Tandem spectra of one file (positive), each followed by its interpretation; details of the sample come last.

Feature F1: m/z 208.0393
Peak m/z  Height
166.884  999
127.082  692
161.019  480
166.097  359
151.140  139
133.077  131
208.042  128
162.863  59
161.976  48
Reads as inorganic or metal-containing ion. A better scan would help confirm this. (p = 0.78). Elutes at 14.3 min.

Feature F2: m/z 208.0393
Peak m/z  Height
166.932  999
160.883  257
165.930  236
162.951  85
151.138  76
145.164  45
Reads as inorganic or metal-containing ion. (p = 0.65). Elutes at 14.4 min.

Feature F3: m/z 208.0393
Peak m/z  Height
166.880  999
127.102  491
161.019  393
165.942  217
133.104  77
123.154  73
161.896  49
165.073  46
Reads as inorganic or metal-containing ion. A better scan would help confirm this. (p = 0.74). Elutes at 14.4 min.

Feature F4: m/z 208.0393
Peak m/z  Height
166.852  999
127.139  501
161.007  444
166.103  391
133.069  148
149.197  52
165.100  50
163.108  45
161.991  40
Reads as inorganic or metal-containing ion. A better scan would help confirm this. (p = 0.78). Elutes at 14.4 min.

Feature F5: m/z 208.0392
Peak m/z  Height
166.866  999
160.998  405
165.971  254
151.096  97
Reads as inorganic or metal-containing ion. A better scan would help confirm this. (p = 0.61). Elutes at 14.4 min.

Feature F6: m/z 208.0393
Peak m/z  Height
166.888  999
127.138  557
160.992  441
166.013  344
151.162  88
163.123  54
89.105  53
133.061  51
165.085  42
Reads as inorganic or metal-containing ion. A better scan would help confirm this. (p = 0.77). Elutes at 14.4 min.

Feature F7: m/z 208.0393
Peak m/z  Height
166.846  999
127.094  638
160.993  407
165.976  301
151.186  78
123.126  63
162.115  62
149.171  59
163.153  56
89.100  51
Reads as inorganic or metal-containing ion. A better scan would help confirm this. (p = 0.78). Elutes at 14.5 min.

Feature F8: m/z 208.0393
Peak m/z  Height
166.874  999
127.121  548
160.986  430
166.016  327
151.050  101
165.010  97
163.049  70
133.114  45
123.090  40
Reads as inorganic or metal-containing ion. A better scan would help confirm this. (p = 0.76). Elutes at 14.5 min.

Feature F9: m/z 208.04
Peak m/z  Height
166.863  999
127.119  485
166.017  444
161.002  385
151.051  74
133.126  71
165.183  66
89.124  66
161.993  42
Reads as inorganic or metal-containing ion. A better scan would help confirm this. (p = 0.78). Elutes at 14.5 min.

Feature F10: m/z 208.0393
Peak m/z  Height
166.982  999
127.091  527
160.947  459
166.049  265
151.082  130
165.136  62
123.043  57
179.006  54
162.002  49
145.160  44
Reads as inorganic or metal-containing ion. A better scan would help confirm this. (p = 0.78). Elutes at 14.5 min.

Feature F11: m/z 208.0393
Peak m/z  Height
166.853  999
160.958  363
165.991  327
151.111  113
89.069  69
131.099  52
Reads as inorganic or metal-containing ion. (p = 0.80). Elutes at 14.5 min.

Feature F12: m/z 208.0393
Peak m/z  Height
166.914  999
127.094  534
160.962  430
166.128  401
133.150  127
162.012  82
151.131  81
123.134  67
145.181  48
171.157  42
Reads as inorganic or metal-containing ion. A better scan would help confirm this. (p = 0.78). Elutes at 14.6 min.

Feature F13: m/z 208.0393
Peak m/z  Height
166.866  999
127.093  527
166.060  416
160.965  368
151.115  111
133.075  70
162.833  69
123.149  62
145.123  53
Reads as inorganic or metal-containing ion. A better scan would help confirm this. (p = 0.78). Elutes at 14.6 min.

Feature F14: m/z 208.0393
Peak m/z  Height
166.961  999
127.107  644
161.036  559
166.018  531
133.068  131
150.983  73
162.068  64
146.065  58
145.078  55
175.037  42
Reads as inorganic or metal-containing ion. A better scan would help confirm this. (p = 0.78). Elutes at 14.6 min.

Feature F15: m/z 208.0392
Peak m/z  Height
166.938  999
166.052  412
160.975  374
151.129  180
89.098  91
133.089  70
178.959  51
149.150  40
Reads as inorganic or metal-containing ion. A better scan would help confirm this. (p = 0.78). Elutes at 14.6 min.

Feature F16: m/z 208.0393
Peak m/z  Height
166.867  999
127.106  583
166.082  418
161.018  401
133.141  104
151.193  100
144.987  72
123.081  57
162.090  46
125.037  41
Reads as inorganic or metal-containing ion. A better scan would help confirm this. (p = 0.76). Elutes at 14.6 min.

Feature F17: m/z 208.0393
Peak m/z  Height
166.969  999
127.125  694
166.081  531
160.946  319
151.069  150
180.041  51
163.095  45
Reads as inorganic or metal-containing ion. A better scan would help confirm this. (p = 0.78). Elutes at 14.6 min.

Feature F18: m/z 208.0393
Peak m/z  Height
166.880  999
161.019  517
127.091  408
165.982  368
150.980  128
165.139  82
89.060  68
Reads as inorganic or metal-containing ion. A better scan would help confirm this. (p = 0.78). Elutes at 14.7 min.

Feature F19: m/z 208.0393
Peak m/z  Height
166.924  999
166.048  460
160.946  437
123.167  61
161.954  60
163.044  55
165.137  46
Reads as inorganic or metal-containing ion. A better scan would help confirm this. (p = 0.77). Elutes at 14.7 min.

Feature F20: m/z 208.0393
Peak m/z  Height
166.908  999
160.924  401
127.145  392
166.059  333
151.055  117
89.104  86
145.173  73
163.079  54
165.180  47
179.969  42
Reads as inorganic or metal-containing ion. A better scan would help confirm this. (p = 0.77). Elutes at 14.7 min.

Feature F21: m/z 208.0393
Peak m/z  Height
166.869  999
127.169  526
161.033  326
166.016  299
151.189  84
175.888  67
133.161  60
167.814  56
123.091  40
Reads as inorganic or metal-containing ion. A better scan would help confirm this. (p = 0.78). Elutes at 14.7 min.

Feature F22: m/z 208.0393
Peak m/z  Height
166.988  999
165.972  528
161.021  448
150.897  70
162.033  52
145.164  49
Reads as inorganic or metal-containing ion. A better scan would help confirm this. (p = 0.78). Elutes at 14.7 min.

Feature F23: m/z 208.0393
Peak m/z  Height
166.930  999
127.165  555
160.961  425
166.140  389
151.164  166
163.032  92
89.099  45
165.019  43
Reads as inorganic or metal-containing ion. A better scan would help confirm this. (p = 0.76). Elutes at 14.8 min.

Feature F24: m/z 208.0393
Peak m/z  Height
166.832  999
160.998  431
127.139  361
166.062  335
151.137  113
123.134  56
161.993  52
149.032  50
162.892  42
Reads as inorganic or metal-containing ion. A better scan would help confirm this. (p = 0.77). Elutes at 14.8 min.

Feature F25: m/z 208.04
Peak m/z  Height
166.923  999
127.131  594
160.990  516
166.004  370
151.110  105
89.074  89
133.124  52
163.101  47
Reads as inorganic or metal-containing ion. A better scan would help confirm this. (p = 0.72). Elutes at 14.8 min.

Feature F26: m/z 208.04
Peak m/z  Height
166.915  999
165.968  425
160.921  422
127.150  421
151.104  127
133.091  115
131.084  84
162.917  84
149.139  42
Reads as inorganic or metal-containing ion. A better scan would help confirm this. (p = 0.74). Elutes at 14.8 min.

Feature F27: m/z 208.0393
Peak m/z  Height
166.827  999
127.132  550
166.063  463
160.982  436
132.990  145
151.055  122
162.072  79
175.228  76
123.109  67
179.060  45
Reads as inorganic or metal-containing ion. A better scan would help confirm this. (p = 0.78). Elutes at 14.8 min.

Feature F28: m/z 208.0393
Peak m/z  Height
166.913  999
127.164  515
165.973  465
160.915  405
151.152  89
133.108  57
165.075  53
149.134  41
Reads as inorganic or metal-containing ion. A better scan would help confirm this. (p = 0.78). Elutes at 14.9 min.

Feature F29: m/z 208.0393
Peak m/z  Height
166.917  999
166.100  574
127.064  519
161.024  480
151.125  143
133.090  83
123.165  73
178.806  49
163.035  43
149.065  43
Reads as inorganic or metal-containing ion. A better scan would help confirm this. (p = 0.77). Elutes at 14.9 min.

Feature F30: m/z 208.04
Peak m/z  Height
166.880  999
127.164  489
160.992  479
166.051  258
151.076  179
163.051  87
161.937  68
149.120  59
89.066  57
Reads as inorganic or metal-containing ion. A better scan would help confirm this. (p = 0.78). Elutes at 14.9 min.

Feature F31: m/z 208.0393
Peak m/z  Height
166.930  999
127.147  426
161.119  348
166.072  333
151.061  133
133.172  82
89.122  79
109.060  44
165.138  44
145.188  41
Reads as inorganic or metal-containing ion. A better scan would help confirm this. (p = 0.76). Elutes at 14.9 min.

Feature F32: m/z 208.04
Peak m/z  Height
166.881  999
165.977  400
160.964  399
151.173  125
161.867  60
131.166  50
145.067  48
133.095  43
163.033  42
Reads as inorganic or metal-containing ion. A better scan would help confirm this. (p = 0.78). Elutes at 14.9 min.

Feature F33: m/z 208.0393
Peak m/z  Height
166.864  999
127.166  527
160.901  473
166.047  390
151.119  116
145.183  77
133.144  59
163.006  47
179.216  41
Reads as inorganic or metal-containing ion. A better scan would help confirm this. (p = 0.78). Elutes at 15.0 min.

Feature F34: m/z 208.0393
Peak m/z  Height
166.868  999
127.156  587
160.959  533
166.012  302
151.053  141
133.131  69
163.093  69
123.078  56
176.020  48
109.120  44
Reads as inorganic or metal-containing ion. A better scan would help confirm this. (p = 0.78). Elutes at 15.0 min.

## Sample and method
Organism: Thalassiosira pseudonana
Mass spectrometer: Thermo Scientific LTQ FT Ultra
Method: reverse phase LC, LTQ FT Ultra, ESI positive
Extract: 90:10 water:acetonitrile
Data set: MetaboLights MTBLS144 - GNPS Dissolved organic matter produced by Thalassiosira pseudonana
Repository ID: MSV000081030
